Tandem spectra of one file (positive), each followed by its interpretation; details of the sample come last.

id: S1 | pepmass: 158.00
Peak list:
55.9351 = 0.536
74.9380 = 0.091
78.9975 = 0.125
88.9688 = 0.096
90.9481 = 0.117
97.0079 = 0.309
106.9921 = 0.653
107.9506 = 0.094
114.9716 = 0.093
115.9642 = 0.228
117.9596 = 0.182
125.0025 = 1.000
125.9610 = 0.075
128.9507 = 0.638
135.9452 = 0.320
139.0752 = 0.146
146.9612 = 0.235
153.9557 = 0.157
Likely inorganic or metal-containing ion. RT 3.8 min.

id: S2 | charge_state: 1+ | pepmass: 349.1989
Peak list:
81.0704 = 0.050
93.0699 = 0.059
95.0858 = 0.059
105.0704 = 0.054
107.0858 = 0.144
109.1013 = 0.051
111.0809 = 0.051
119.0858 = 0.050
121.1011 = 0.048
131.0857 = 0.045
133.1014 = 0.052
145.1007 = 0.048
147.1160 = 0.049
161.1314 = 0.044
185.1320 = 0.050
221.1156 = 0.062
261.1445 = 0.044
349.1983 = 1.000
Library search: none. No formula scored well. Fragments with one fitting formula: 131.0857 C10H11+, 119.0858 C9H11+, 111.0809 C7H11O+, 109.1013 C8H13+, 107.0858 C8H11+, 105.0704 C8H9+, 95.0858 C7H11+, 93.0699 C7H9+, 81.0704 C6H9+. RT 3.8 min.

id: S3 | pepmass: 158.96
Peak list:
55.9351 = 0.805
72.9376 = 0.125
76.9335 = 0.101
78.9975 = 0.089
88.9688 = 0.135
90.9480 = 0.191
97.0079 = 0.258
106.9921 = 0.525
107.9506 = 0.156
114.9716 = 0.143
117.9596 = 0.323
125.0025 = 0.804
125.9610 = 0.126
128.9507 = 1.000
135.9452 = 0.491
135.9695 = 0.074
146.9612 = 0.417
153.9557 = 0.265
Likely inorganic or metal-containing ion. RT 3.9 min.

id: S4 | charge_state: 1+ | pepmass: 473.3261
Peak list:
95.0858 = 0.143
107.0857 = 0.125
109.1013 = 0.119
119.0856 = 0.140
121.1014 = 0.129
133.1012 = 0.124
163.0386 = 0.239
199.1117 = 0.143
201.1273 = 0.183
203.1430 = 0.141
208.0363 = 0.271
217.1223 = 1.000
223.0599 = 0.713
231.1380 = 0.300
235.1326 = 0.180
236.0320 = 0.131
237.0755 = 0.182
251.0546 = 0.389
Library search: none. No formula scored well. Fragments with one fitting formula: 119.0856 C9H11+, 109.1013 C8H13+, 107.0857 C8H11+, 95.0858 C7H11+. RT 3.9 min.

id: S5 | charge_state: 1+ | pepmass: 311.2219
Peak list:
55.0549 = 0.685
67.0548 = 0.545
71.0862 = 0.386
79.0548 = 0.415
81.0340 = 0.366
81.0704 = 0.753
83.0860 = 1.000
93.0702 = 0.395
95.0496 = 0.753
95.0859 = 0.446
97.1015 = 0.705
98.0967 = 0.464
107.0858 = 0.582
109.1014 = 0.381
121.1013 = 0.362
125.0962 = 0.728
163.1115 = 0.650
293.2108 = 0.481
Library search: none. No formula scored well. Fragments with one fitting formula: 109.1014 C8H13+, 107.0858 C8H11+, 98.0967 C6H12N+, 97.1015 C7H13+, 95.0859 C7H11+, 95.0496 C6H7O+, 93.0702 C7H9+, 83.0860 C6H11+, 81.0704 C6H9+, 81.0340 C5H5O+, 79.0548 C6H7+, 71.0862 C5H11+, 67.0548 C5H7+, 55.0549 C4H7+. RT 3.9 min.

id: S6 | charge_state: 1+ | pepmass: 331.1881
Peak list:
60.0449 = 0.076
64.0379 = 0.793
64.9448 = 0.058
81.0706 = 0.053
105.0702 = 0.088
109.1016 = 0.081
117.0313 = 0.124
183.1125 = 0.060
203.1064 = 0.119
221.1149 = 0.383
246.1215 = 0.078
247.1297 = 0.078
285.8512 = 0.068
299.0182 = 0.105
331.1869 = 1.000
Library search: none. No formula scored well. Fragments with one fitting formula: 109.1016 C8H13+, 105.0702 C8H9+, 81.0706 C6H9+, 60.0449 C2H6NO+. RT 3.9 min.

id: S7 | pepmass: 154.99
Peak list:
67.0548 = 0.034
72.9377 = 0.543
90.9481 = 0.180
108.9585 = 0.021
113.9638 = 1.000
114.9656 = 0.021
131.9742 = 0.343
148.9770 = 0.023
Likely inorganic or metal-containing ion. RT 3.9 min.

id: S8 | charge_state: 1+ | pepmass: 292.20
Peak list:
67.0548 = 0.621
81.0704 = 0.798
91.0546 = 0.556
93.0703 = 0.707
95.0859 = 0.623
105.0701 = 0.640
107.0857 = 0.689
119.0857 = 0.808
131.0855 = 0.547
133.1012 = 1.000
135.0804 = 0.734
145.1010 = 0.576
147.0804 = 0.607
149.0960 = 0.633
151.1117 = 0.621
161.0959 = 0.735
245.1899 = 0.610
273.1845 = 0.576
Best ion formula, uncertain: C18H27O3+. What was isolated is the M+1 isotope of that ion. RT 3.9 min.

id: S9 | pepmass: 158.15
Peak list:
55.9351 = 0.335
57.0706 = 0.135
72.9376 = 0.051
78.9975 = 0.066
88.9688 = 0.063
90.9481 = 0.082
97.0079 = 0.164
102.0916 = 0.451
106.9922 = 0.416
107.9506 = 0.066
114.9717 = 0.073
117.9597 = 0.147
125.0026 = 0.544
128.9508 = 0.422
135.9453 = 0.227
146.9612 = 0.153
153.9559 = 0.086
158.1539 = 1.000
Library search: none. No formula scored well. RT 3.9 min.

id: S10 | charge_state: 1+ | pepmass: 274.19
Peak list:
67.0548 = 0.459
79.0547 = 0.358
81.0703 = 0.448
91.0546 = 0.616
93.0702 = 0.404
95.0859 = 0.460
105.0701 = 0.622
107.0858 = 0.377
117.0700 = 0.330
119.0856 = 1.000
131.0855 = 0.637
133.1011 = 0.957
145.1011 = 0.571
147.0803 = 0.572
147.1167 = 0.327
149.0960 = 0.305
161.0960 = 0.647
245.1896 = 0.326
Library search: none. No formula scored well. Fragments with one fitting formula: 131.0855 C10H11+, 119.0856 C9H11+, 117.0700 C9H9+, 107.0858 C8H11+, 105.0701 C8H9+, 95.0859 C7H11+, 93.0702 C7H9+, 91.0546 C7H7+, 81.0703 C6H9+, 79.0547 C6H7+, 67.0548 C5H7+. Possible markers: 91.0546 (benzyl or tropylium). RT 3.9 min.

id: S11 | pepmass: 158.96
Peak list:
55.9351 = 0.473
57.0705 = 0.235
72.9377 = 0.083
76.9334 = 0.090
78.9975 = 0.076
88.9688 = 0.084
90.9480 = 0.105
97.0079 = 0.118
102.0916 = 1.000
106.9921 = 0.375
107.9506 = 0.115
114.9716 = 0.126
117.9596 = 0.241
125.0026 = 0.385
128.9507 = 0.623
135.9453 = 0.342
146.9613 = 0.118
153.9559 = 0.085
Likely inorganic or metal-containing ion. RT 3.9 min.

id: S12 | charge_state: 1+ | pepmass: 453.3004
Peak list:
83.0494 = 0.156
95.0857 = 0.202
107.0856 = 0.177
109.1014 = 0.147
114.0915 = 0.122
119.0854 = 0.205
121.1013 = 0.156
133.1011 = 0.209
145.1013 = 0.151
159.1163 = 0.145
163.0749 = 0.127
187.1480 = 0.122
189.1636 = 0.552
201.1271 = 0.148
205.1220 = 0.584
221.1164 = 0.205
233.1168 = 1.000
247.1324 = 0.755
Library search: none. No formula scored well. Fragments with one fitting formula: 119.0854 C9H11+, 109.1014 C8H13+, 107.0856 C8H11+, 95.0857 C7H11+. RT 3.9 min.

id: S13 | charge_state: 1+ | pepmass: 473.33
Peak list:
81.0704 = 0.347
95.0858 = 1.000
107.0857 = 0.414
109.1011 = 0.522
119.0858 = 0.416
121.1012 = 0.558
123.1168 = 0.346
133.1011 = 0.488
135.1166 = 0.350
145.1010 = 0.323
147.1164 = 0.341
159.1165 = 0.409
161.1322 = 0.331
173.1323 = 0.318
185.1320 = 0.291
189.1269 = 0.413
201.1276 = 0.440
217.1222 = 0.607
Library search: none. No formula scored well. Fragments with one fitting formula: 173.1323 C13H17+, 161.1322 C12H17+, 119.0858 C9H11+, 109.1011 C8H13+, 107.0857 C8H11+, 95.0858 C7H11+, 81.0704 C6H9+. RT 3.9 min.

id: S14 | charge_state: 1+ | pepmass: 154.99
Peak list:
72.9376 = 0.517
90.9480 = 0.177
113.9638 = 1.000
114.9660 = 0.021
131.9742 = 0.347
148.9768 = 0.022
Likely inorganic or metal-containing ion. RT 3.9 min.

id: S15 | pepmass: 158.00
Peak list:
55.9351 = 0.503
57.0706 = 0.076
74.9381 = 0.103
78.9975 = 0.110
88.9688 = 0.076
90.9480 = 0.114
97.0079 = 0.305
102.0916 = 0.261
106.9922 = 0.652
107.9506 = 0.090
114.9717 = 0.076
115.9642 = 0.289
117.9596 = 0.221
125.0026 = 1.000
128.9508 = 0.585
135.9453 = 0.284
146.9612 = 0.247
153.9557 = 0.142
Likely inorganic or metal-containing ion. RT 4.0 min.

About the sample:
Sample origin: Euphorbiaceae
MS platform: Q-Exactive Plus
Study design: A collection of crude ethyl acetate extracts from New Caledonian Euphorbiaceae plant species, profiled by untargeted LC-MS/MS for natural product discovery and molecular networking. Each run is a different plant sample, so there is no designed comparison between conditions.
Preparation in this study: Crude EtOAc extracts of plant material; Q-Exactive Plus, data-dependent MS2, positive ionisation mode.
Extract: ethyl acetate
Material: plant crude extract
Method: Q-Exactive Plus, ddMS2, positive mode
Setting: New Caledonia
Project: New Caledonian Euphorbiaceae part1
Tags: euphorbiaceae, new-caledonia
